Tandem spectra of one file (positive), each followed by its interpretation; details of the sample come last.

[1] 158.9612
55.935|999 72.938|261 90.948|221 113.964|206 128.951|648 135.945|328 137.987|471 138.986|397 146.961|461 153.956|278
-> Likely inorganic or metal-containing ion. RT = 3.3 min

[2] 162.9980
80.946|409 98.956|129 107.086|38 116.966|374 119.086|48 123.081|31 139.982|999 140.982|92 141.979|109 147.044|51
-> Likely inorganic or metal-containing ion. RT = 3.3 min

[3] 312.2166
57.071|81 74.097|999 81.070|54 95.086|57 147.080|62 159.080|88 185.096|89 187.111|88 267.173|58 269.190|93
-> Tentative composition C17H30NO4+. RT = 3.3 min

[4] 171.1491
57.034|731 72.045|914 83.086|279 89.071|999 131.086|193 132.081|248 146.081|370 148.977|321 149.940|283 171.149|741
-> Likely formula C9H18N2O ([M+H]+, ion C9H19N2O+). RT = 3.3 min

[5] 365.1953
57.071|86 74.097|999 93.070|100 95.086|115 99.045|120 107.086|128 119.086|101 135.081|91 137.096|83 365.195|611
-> Likely formula C20H28O6 ([M+H]+, ion C20H29O6+). RT = 3.4 min

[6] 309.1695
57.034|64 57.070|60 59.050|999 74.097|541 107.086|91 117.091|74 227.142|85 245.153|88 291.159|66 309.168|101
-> Likely formula C17H24O5 ([M+H]+, ion C17H25O5+). RT = 3.4 min

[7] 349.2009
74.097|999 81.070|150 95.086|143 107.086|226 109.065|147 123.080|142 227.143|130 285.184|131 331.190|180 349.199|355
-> Neutral losses: H2O to 331.190. Likely formula C20H28O5 ([M+H]+, ion C20H29O5+). RT = 3.4 min

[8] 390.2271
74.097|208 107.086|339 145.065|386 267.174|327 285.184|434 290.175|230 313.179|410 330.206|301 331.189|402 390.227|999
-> Neutral losses: C2H4O2 to 330.206. Tentative composition C22H32NO5+. RT = 3.4 min

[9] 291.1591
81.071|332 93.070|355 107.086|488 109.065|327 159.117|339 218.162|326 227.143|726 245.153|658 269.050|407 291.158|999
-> Neutral losses: CH2O2 to 245.153, CH2O2 + H2O to 227.143. Small ions: 109.065 C7H9O+, 107.086 C8H11+, 93.070 C7H9+. No confident formula. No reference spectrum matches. RT = 3.4 min

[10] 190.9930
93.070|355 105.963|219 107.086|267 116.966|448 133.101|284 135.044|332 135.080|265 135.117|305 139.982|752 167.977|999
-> Likely inorganic or metal-containing ion. A better scan would help confirm this. RT = 3.4 min

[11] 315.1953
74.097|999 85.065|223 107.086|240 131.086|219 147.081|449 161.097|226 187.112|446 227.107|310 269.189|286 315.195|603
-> Neutral losses: CH2O2 to 269.189. Composition C20H27O3+; not identified further. RT = 3.4 min

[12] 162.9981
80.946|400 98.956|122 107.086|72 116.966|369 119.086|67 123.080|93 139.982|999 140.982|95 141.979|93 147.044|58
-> Likely inorganic or metal-containing ion. RT = 3.4 min

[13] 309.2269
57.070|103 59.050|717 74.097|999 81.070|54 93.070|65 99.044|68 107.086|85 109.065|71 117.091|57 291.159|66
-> Tentative composition C15H33O6+. Some main peaks are unassigned, so the spectrum may be mixed. RT = 3.4 min

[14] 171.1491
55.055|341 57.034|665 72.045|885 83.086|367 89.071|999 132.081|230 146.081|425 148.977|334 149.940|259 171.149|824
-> Likely formula C9H18N2O ([M+H]+, ion C9H19N2O+). RT = 3.4 min

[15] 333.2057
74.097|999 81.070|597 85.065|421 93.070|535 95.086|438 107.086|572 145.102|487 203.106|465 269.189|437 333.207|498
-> Composition C20H29O4+; not identified further. RT = 3.5 min

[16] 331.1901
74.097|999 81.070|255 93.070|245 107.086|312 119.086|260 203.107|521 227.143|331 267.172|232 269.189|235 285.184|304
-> Neutral losses: CH2O2 to 285.184. Composition C20H27O4+; not identified further. RT = 3.5 min.
Candidates for C20H26O4 [M+H]+, with the chance of each: 15-Hydroxy-7-oxodehydroabietic acid, CC(C)(O)c1ccc2c(c1)C(=O)CC1C(C)(C(=O)O)CCCC21C (0.20); not listed (0.80)

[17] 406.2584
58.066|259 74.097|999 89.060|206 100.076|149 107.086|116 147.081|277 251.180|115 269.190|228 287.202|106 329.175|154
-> Tentative composition C23H36NO5+. RT = 3.5 min

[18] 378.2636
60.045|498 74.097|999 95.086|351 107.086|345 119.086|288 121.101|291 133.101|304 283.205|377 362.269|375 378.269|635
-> Small ions: 119.086 C9H11+, 107.086 C8H11+, 95.086 C7H11+. No confident formula. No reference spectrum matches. RT = 3.5 min

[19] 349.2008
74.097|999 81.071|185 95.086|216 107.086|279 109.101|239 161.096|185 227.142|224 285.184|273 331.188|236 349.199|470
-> Neutral losses: CH2O2 + H2O to 285.184. Likely formula C20H28O5 ([M+H]+, ion C20H29O5+). RT = 3.5 min

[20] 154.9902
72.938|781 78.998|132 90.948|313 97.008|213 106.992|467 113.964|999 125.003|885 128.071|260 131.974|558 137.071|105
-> Probably not a sample metabolite as such: iron adduct ion, FeC4H7N2O+. RT = 3.5 min

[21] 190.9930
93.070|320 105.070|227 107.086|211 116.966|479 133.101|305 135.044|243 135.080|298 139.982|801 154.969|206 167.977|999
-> Likely inorganic or metal-containing ion. A better scan would help confirm this. RT = 3.5 min

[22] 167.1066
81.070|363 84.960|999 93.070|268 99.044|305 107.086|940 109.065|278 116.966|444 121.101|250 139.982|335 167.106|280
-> Neutral losses: C2H4O2 to 107.086, C5H8 to 99.044. Likely formula C10H14O2 ([M+H]+, ion C10H15O2+). RT = 3.5 min

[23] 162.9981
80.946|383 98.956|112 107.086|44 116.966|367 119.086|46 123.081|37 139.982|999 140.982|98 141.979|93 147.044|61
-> Likely inorganic or metal-containing ion. RT = 3.5 min

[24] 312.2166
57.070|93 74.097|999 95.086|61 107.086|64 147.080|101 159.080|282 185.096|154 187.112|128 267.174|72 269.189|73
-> Tentative composition C17H30NO4+. RT = 3.5 min

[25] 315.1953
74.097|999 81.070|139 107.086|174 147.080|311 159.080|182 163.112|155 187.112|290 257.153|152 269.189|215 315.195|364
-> Composition C20H27O3+; not identified further. RT = 3.5 min

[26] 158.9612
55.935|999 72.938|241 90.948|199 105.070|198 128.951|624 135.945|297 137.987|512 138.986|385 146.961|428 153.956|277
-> Likely inorganic or metal-containing ion. RT = 3.5 min

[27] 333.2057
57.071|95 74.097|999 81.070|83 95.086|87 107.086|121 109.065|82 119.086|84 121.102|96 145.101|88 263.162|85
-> Likely formula C20H28O4 ([M+H]+, ion C20H29O4+). Some main peaks are unassigned, so the spectrum may be mixed. RT = 3.6 min

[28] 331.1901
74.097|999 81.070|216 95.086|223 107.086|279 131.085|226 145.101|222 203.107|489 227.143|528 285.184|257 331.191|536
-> Composition C20H27O4+; not identified further. RT = 3.6 min.
Candidates for C20H26O4 [M+H]+, with the chance of each: 15-Hydroxy-7-oxodehydroabietic acid, CC(C)(O)c1ccc2c(c1)C(=O)CC1C(C)(C(=O)O)CCCC21C (0.20); not listed (0.80)

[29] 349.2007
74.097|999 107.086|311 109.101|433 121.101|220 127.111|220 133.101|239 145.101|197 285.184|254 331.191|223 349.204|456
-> Neutral losses: H2O to 331.191, CH2O2 + H2O to 285.184. Likely formula C20H28O5 ([M+H]+, ion C20H29O5+). RT = 3.6 min

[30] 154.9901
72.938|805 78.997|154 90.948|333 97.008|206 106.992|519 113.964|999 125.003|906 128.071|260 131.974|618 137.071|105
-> Probably not a sample metabolite as such: iron adduct ion, FeC4H7N2O+. RT = 3.6 min

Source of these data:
Source given for the study: environmental samples
MS platform: Q Exactive HF
Preparation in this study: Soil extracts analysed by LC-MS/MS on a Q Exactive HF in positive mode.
Method: positive mode LC-MS/MS, Q Exactive HF
Material: forest soil
Setting: forest
Study: Tuebingen Forest Soil Meta-Metabolome
